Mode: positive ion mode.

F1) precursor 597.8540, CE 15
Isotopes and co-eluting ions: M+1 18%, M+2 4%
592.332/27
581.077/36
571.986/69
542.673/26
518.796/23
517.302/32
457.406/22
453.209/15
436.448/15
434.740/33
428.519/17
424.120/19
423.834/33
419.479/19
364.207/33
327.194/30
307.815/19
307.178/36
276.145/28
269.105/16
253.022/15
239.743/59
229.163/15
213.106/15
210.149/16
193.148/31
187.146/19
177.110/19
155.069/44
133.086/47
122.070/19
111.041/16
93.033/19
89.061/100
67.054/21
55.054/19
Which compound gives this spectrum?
Fragments with one fitting formula: 89.061 C4H9O2+, 55.054 C4H7+. Often a marker: 89.061 (polyethylene glycol unit); isomers are possible. No formula scored well. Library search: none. Elutes at 11.9 min.

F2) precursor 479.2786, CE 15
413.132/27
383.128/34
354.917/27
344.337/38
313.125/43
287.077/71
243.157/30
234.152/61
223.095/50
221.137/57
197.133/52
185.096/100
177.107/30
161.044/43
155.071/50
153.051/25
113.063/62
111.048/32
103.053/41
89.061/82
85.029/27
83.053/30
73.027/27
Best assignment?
Fragments with one fitting formula: 89.061 C4H9O2+, 85.029 C4H5O2+, 73.027 C3H5O2+. Often a marker: 89.061 (polyethylene glycol unit); isomers are possible. No formula scored well. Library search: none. The spectrum may be mixed. Elutes at 11.9 min.

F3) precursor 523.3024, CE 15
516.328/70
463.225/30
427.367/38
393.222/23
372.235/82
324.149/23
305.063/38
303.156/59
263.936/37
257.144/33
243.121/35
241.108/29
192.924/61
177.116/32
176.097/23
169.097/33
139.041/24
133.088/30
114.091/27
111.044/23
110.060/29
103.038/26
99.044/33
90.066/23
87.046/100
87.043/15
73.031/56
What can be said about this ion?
Fragments with one fitting formula: 103.038 C4H7O3+, 87.043 C4H7O2+. No formula scored well. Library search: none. The spectrum may be mixed. Elutes at 11.9 min.

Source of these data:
Instrument: Waters SYNAPT G2-S
